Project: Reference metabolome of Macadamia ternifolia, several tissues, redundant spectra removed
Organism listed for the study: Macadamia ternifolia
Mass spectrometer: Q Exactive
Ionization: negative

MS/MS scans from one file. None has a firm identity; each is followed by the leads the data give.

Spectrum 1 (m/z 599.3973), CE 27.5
95.0493(2);97.0651(3);123.0445(4);125.0964(7);135.0809(4);141.0551(5) = C7H9O3-;153.0913(8);163.1123(6) = C11H15O-
165.1283(16) = C11H17O-;171.1024(15) = C9H15O3-;185.1179(8) = C10H17O3-;191.1433(8);209.1183(7) = C12H17O3-;245.1914(18) = C17H25O-;247.2079(8) = C17H27O-;273.1870(4) = C18H25O2-
289.1818(74) = C18H25O3-;290.1841(7);291.1973(49) = C18H27O3-;292.2010(4);307.1923(100) = C18H27O4-;308.1965(8);309.2102(3);325.2028(28) = C18H29O5-
326.2070(3);563.3773(4);581.3851(4) = C36H53O6- (H2O lost);599.3957(5) = precursor
Result: Best ion formula, uncertain: C36H55O7-.

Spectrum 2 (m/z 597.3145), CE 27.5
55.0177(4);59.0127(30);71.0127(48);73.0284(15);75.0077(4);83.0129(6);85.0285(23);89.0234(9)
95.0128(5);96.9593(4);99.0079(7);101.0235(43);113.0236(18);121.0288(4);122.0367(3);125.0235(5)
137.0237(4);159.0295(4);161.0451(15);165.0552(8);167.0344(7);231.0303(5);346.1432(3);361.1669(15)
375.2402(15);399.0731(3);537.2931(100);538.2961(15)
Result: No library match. Tentative formulas, best first: C28H45N4O10- 0.16. Precursor loses C2H4O2 to 537.2931.

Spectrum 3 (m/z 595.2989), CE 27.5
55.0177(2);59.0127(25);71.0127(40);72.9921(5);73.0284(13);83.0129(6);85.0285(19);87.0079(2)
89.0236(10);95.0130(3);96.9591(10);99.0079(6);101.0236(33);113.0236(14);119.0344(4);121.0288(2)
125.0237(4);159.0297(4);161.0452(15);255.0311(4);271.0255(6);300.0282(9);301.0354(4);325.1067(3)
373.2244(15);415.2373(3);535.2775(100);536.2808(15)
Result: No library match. Tentative formulas, best first: C28H43N4O10- 0.10. Precursor loses C2H4O2 to 535.2775.

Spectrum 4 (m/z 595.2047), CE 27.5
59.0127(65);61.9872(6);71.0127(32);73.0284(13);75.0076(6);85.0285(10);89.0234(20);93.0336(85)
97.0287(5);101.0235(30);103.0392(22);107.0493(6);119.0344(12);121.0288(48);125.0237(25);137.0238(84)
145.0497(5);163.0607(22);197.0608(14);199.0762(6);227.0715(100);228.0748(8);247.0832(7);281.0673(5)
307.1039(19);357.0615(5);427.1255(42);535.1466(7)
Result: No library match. Tentative formulas, best first: C29H31N4O10- 0.10.

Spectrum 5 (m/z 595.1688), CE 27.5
59.0127(15);61.9872(3);123.0080(8);256.0382(2);283.0251(4);284.0331(2);285.0053(4);297.0051(5)
298.0124(3);299.0568(3);300.0286(4);311.0207(10);312.0282(16);313.0355(9) = C16H9O7-;315.0518(7) = C16H11O7-;326.0439(4)
327.0516(3);341.0675(8) = C18H13O7-;343.0467(45) = C17H11O8-;344.0503(4);358.0703(41) = C18H14O8-•;359.0737(5);373.0937(100) = C19H17O8-;374.0969(11)
433.2232(2)
Result: C27H31O15-; most likely C25H28O13 as [M+CH3COO]-. No structure assigned.

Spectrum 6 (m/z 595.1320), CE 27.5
151.0033(3);178.9983(6);214.0273(5);242.0225(4);243.0296(3);259.0251(6) = C13H7O6-;270.0175(7);271.0254(34)
272.0291(3);287.0205(20);288.0261(3);316.0231(100) = C15H8O8-•;317.0275(10);595.1318(79) = precursor
Result: [M-H]- of C26H28O16; a weak lead is CC1OC(Oc2c(-c3cc(O)c(O)c(O)c3)oc3cc(O)cc(O)c3c2=O)C(OC2OCC(O)C(O)C2O)C(O)C1O or something close to it. Class: Flavonoids.

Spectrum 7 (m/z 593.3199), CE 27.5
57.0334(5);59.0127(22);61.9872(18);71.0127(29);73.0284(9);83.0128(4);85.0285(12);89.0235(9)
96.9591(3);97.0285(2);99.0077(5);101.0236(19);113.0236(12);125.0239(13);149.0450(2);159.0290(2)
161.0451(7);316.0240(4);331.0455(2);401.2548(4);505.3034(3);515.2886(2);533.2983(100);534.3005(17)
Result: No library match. Tentative formulas, best first: C29H45N4O9- 0.13. Precursor loses C2H4O2 to 533.2983.

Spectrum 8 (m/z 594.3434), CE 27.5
59.0127(23);61.9872(3);78.9579(11);79.9563(2);80.9641(6);82.9600(3);113.0963(2);152.9950(3)
168.0429(2);195.1390(23) = C12H19O2-;242.0797(4);277.2179(18) = C18H29O2-;278.2213(2);295.2286(100) = C18H31O3-;296.2322(11);520.3058(86) = C25H47NO8P- (C3H6O2 lost)
521.3087(14)
Result: Tentatively the lipid LPC 18:2;O (C26H50NO8P, [M+CH3COO]-).

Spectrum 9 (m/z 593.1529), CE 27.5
107.0129(2);135.0079(2);151.0033(2);163.0034(3);185.0608(2);187.0399(3);211.0401(2);227.0351(32) = C13H7O4-
228.0384(3);229.0506(10) = C13H9O4-;239.0351(2);255.0303(53);256.0355(8);257.0458(6) = C14H9O5-;284.0333(57) = C15H8O6-•;285.0409(82) = C15H9O6-
286.0446(7);593.1525(100) = precursor
Result: [M-H]- of C27H30O15; a weak lead is kaempferol-3-O-rutinoside, CC1OC(OCC2OC(Oc3c(-c4ccc(O)cc4)oc4cc(O)cc(O)c4c3=O)C(O)C(O)C2O)C(O)C(O)C1O or something close to it. Class: Flavonoids.
Candidates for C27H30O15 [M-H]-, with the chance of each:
- kaempferol-3-O-rutinoside, CC1OC(OCC2OC(Oc3c(-c4ccc(O)cc4)oc4cc(O)cc(O)c4c3=O)C(O)C(O)C2O)C(O)C(O)C1O 0.67
- Kaempferol-3-O-glucoside-3''-rhamnoside, CC1OC(OC2C(O)C(CO)OC(Oc3c(-c4ccc(O)cc4)oc4cc(O)cc(O)c4c3=O)C2O)C(O)C(O)C1O 0.03
- Kaempferol-7-O-neohesperidoside, CC1OC(OC2C(Oc3c(-c4ccc(O)cc4)oc4cc(O)cc(O)c4c3=O)OC(CO)C(O)C2O)C(O)C(O)C1O 0.03
- none of these 0.27

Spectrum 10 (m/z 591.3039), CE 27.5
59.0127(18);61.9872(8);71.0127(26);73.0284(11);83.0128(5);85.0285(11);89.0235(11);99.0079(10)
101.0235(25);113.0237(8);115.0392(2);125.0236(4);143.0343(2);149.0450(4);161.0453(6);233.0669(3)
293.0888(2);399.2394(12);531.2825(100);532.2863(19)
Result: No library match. Tentative formulas, best first: C29H43N4O9- 0.13. Precursor loses C2H4O2 to 531.2825.

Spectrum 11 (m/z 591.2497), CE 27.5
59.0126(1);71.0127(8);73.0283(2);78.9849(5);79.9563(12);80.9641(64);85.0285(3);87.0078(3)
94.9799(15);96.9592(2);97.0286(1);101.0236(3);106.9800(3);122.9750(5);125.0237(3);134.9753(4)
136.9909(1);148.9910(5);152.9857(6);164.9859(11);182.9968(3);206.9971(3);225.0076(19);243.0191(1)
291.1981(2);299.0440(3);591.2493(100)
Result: C27H43O12S-; most likely C27H44O12S as [M-H]-. No structure assigned.

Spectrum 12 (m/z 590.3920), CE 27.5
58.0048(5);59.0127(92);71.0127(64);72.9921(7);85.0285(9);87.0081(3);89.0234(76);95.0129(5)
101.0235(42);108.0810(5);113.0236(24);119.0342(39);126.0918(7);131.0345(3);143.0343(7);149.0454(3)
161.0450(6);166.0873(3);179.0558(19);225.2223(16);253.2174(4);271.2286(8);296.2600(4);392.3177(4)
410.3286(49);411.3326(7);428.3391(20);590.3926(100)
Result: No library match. No formula scored well. Precursor loses C6H10O5 to 428.3391, C6H12O6 to 410.3286.

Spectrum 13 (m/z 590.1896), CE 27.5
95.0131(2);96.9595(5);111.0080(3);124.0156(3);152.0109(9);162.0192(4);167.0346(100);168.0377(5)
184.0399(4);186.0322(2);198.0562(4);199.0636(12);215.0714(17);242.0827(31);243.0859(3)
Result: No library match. No formula scored well.

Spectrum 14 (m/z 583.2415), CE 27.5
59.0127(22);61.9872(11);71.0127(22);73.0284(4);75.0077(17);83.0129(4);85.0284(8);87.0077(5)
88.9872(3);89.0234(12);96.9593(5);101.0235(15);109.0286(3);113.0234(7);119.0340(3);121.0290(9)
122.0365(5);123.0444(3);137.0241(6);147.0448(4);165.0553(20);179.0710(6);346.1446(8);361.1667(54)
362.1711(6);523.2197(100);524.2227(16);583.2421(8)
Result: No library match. No formula scored well. Precursor loses C2H4O2 to 523.2197. Fragments with one fitting formula: 122.0365 C5H4N3O-.

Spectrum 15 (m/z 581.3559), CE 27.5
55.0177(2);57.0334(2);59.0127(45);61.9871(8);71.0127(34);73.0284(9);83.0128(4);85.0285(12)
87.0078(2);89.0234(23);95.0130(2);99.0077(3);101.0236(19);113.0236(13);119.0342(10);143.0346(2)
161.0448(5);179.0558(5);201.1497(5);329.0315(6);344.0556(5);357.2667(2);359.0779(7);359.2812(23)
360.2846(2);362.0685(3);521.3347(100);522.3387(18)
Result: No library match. Tentative formulas, best first: C29H49N4O8- 0.17. Precursor loses C2H4O2 to 521.3347.

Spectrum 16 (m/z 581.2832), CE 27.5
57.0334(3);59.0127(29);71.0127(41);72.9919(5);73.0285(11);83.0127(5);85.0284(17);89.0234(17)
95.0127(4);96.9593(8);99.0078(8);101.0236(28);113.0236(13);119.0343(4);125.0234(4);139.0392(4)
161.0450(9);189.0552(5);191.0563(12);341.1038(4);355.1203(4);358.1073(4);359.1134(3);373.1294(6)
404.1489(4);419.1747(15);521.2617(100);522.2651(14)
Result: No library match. Tentative formulas, best first: C27H41N4O10- 0.13. Precursor loses C2H4O2 to 521.2617.

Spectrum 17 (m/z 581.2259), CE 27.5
59.0127(19);71.0127(15);73.0283(3);83.0128(3);85.0285(7);89.0234(8);101.0235(11);113.0235(5)
119.0341(2);124.0161(2);138.0314(3);139.0395(2) = C7H7O3-;174.0318(2) = C10H6O3-•;175.0400(2) = C10H7O3-;189.0553(4) = C11H9O3-;316.0238(3) = C15H8O8-•
327.0881(2) = C18H15O6-;341.1039(5) = C19H17O6-;355.1204(5) = C20H19O6-;358.1059(4) = C19H18O7-•;359.1144(8) = C19H19O7-;373.1301(11) = C20H21O7-;389.1255(5) = C20H21O8-;404.1494(7) = C21H24O8-•
419.1722(25) = C22H27O8-;420.1759(3);566.2014(3) = C27H34O13-•;581.2253(100) = precursor
Result: C28H37O13-; most likely C28H38O13 as [M-H]-. No structure assigned.
Candidates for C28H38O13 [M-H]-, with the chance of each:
- Lyoniresinol 9-glucoside, COc1cc(C2c3c(cc(OC)c(O)c3OC)CC(COC3OC(CO)C(O)C(O)C3O)C2CO)cc(OC)c1O 0.10
- Lyoniresinol 9'-glucoside, COc1cc(C2c3c(cc(OC)c(O)c3OC)CC(CO)C2COC2OC(CO)C(O)C(O)C2O)cc(OC)c1O 0.08
- none of these 0.82

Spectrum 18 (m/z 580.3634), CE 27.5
59.0127(15);78.9580(5);242.0802(2);281.2492(100) = C18H33O2-;282.2527(10);506.3264(36) = C25H49NO7P- (C3H6O2 lost);507.3295(5)
Result: Tentatively the lipid LPC 18:1 (C26H52NO7P, [M+CH3COO]-).

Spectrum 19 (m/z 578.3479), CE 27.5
59.0127(17);78.9580(6);80.9641(2);242.0804(3);279.2336(100) = C18H31O2-;280.2369(11);504.3110(36) = C25H47NO7P- (C3H6O2 lost);505.3141(6)
Result: Tentatively the lipid LPC 18:2 (C26H50NO7P, [M+CH3COO]-).
